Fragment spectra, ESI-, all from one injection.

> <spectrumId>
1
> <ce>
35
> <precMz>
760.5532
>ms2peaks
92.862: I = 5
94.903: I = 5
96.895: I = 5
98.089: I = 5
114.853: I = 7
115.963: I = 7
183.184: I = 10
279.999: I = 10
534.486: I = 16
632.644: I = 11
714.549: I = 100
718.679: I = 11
Composition C41H78NO11-; not identified further. Class: Sphingolipids. A better scan would help confirm this. Retention time: 6.5 min.
Peaks: 534.486 C34H64NO3-; 714.549 C40H76NO9- (loss of CH2O2)

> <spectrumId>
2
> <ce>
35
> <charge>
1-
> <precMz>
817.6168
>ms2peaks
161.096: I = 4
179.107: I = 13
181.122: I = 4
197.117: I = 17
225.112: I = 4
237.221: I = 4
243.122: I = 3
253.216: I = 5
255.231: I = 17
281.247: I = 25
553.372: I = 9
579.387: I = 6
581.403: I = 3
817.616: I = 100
Ion formula probably C49H85O9-. Retention time: 6.5 min.
Peaks: 161.096 C11H13O-; 179.107 C11H15O2-; 181.122 C11H17O2-; 197.117 C11H17O3-; 225.112 C12H17O4-; 237.221 C16H29O-; 243.122 C12H19O5-; 253.216 C16H29O2-; 255.231 C16H31O2-; 281.247 C18H33O2-; 553.372 C31H53O8-; 579.387 C33H55O8-; 581.403 C33H57O8-; 817.616 precursor

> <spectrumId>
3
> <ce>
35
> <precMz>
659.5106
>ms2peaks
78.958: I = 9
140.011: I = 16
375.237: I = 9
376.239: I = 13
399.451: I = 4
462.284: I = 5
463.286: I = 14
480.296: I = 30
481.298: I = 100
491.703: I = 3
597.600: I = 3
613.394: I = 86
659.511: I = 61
Ion formula probably C36H72N2O6P-. Some main peaks are unassigned, so the spectrum may be mixed. The spectrum may be mixed. Retention time: 6.6 min.

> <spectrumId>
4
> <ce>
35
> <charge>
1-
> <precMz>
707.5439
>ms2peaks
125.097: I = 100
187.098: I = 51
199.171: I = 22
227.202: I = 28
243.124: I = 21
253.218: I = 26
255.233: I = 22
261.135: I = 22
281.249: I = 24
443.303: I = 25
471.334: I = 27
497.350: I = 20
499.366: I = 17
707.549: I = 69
Ion formula probably C42H75O8-. Retention time: 6.6 min.
Peaks: 125.097 C8H13O-; 187.098 C9H15O4-; 199.171 C12H23O2-; 227.202 C14H27O2-; 243.124 C12H19O5-; 253.218 C16H29O2-; 255.233 C16H31O2-; 261.135 C12H21O6-; 281.249 C18H33O2-; 443.303 C24H43O7-; 471.334 C26H47O7-; 497.350 C28H49O7-; 499.366 C28H51O7-; 707.549 precursor

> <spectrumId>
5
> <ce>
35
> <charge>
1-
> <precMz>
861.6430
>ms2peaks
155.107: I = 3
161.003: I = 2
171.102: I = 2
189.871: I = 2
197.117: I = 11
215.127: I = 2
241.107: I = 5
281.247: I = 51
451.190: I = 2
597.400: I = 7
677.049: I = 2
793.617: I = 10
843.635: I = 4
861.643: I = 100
Ion formula probably C51H89O10-. Retention time: 6.6 min.
Peaks: 155.107 C9H15O2-; 197.117 C11H17O3-; 215.127 C11H19O4-; 241.107 C12H17O5-; 281.247 C18H33O2-; 597.400 C33H57O9-; 793.617 C47H85O9- (loss of C4H4O); 843.635 C51H87O9- (loss of H2O); 861.643 precursor

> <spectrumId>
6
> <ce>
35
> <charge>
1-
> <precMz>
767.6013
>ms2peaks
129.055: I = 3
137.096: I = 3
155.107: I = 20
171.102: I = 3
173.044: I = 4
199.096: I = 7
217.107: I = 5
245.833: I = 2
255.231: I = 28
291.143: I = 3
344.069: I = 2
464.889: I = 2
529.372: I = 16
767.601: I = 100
Ion formula probably C45H83O9-. Retention time: 6.7 min.
Peaks: 129.055 C6H9O3-; 137.096 C9H13O-; 155.107 C9H15O2-; 171.102 C9H15O3-; 173.044 C7H9O5-; 199.096 C10H15O4-; 217.107 C10H17O5-; 255.231 C16H31O2-; 291.143 C13H23O7-; 529.372 C29H53O8-; 767.601 precursor

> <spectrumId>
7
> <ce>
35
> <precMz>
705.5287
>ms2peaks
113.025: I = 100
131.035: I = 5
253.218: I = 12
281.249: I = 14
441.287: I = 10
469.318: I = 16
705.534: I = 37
Ion formula probably C42H73O8-. Retention time: 6.7 min.
Peaks: 113.025 C5H5O3-; 131.035 C5H7O4-; 253.218 C16H29O2-; 281.249 C18H33O2-; 441.287 C24H41O7-; 469.318 C26H45O7-; 705.534 precursor

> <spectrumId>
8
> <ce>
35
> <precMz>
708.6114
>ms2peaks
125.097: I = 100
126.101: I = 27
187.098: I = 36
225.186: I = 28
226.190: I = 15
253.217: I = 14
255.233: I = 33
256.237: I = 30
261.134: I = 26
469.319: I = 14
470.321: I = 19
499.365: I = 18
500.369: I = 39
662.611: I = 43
A weak lead: Cer 42:2;O3, C42H81NO4, [M+HCOO]-. A better scan would help confirm this. The spectrum may be mixed. Retention time: 6.7 min.
Peaks: 125.097 C8H13O-; 187.098 C9H15O4-; 225.186 C14H25O2-; 253.217 C16H29O2-; 255.233 C16H31O2-; 261.134 C12H21O6-; 662.611 C42H80NO4- (loss of CH2O2)

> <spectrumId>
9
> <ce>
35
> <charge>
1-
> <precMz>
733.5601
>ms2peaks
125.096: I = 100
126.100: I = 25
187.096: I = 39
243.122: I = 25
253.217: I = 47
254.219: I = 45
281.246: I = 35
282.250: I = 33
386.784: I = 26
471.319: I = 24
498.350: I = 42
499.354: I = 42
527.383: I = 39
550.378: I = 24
Ion formula probably C44H77O8-. Retention time: 6.7 min.

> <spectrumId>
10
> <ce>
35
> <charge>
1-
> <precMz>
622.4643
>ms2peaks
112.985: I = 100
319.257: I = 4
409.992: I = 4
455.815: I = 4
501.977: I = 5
Ion formula probably C34H65NNaO7-. This ion alone may not settle the call. Retention time: 6.7 min.
Peaks: 112.985 C2H2NaO4-

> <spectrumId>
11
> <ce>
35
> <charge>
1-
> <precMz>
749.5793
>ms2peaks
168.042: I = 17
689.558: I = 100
Probably SM 34:0;O2, C39H81N2O6P, as [M+HCOO]-. Retention time: 6.8 min.
Peaks: 168.042 C4H11NO4P-; 689.558 C38H78N2O6P- (loss of C2H4O2)

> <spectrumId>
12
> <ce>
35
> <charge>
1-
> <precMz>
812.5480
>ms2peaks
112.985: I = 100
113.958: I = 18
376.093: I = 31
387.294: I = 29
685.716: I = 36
Ion formula probably C42H79NNaO12-. This ion alone may not settle the call. Retention time: 6.8 min.
Peaks: 112.985 C2H2NaO4-

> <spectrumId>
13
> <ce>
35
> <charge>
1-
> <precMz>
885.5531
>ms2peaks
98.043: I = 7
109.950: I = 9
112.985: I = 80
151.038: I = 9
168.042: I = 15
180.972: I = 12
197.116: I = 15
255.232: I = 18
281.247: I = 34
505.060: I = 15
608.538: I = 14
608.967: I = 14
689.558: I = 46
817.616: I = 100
Ion formula probably C47H82O13P-. A better scan would help confirm this. Some main peaks are unassigned, so the spectrum may be mixed. Retention time: 6.8 min.

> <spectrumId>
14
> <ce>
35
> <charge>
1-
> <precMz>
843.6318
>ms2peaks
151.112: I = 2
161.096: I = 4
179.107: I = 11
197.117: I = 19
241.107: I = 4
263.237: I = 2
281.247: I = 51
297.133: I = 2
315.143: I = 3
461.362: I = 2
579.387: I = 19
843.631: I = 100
Ion formula probably C51H87O9-. Retention time: 6.9 min.
Peaks: 161.096 C11H13O-; 179.107 C11H15O2-; 197.117 C11H17O3-; 241.107 C12H17O5-; 281.247 C18H33O2-; 297.133 C15H21O6-; 315.143 C15H23O7-; 579.387 C33H55O8-; 843.631 precursor

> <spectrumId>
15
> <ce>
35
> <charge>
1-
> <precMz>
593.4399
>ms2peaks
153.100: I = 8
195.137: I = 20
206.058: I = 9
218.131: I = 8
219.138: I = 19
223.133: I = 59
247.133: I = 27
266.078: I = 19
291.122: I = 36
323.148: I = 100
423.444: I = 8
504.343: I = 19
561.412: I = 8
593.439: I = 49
Likely formula C35H62O7 ([M-H]-, ion C35H61O7-). Retention time: 6.9 min.
Peaks: 195.137 C12H19O2-; 219.138 C14H19O2-; 223.133 C13H19O3-; 247.133 C15H19O3-; 291.122 C16H19O5-; 323.148 C17H23O6-; 561.412 C34H57O6- (loss of CH4O); 593.439 precursor

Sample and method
Sample origin: Homo sapiens
Mass spectrometer: Obitrap ID-X Tribrid
Sample metadata: clinical group: deceased body donor; decomposition stage: Skeletonised; material: tibial bone; method: HILIC, negative ESI, metabolomics; time: 872 days post-mortem
Title: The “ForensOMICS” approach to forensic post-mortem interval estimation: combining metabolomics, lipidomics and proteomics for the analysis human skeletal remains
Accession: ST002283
